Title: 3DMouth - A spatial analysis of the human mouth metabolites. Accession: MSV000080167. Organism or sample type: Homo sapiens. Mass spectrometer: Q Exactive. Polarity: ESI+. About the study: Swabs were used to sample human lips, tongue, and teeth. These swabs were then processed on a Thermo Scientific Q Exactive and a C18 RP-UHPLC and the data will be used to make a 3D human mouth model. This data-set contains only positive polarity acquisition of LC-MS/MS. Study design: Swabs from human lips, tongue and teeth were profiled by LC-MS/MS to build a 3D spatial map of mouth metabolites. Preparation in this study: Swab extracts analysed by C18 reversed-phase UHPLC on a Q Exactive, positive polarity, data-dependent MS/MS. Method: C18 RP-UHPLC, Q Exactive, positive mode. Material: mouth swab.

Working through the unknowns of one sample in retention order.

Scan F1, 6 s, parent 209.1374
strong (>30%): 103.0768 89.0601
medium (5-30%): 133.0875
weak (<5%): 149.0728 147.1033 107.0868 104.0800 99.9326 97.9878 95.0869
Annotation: [M+H]+ of C9H20O5, probably COCCOCCOCCOCCO. Class: Organooxygen compounds. Estimated probability 0.71.
Chance of each structure for C9H20O5 [M+H]+: COCCOCCOCCOCCO 0.71; something else 0.29
Peak assignments: 89.0601 C4H9O2+ (loss of C5H12O3); 103.0768 C5H11O2+ from *CCOCCOC; 107.0868 C8H11+ (loss of CH10O5); 147.1033 C7H15O3+ from *CCOCCOCCOC

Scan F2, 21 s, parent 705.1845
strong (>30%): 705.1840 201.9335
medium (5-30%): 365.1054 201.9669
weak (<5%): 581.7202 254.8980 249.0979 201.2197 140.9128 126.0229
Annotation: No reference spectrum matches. No confident formula.

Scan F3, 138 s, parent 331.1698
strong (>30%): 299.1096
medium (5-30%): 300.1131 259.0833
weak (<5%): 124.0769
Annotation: Composition C14H28NaO7+; not identified further. This ion alone may not settle the call.

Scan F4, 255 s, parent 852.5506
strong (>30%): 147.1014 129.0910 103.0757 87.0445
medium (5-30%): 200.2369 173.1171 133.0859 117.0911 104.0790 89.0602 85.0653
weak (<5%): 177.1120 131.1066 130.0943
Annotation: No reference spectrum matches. No confident formula. By mass alone: 89.0602 C4H9O2+, 87.0445 C4H7O2+. Often a marker: 89.0602 (polyethylene glycol unit); isomers are possible.

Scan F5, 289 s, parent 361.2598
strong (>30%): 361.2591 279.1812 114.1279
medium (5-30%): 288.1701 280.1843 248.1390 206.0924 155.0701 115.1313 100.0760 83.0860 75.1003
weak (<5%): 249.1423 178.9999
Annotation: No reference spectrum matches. Formula candidates: C20H33N4O2+ (71% of fragment height). By mass alone: 114.1279 C7H16N+, 83.0860 C6H11+.

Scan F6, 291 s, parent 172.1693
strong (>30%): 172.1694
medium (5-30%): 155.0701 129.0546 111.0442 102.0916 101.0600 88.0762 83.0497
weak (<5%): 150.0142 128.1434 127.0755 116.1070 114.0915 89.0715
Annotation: Likely formula C10H21NO ([M+H]+, ion C10H22NO+).

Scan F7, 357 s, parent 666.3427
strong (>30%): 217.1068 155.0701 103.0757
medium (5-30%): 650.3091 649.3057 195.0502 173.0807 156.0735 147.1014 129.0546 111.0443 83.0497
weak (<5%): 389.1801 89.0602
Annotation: Likely formula C30H48O15 ([M+NH4]+, ion C30H52NO15+). This scan alone may not settle the call. Estimated probability 0.73.
Chance of each structure for C30H48O15 [M+NH4]+: O=C1CCCCC(=O)OCCOCCOC(=O)CCCCC(=O)OCCOCCOC(=O)CCCCC(=O)OCCOCCO1 (in silico) 0.15; something else 0.85
Peak assignments: 83.0497 C5H7O+; 89.0602 C4H9O2+; 103.0757 C5H11O2+; 111.0443 C6H7O2+; 129.0546 C6H9O3+; 147.1014 C7H15O3+; 173.0807 C8H13O4+; 195.0502 C6H11O7+; 217.1068 C10H17O5+; 389.1801 C18H29O9+; 649.3057 C30H49O15+ (loss of NH3)
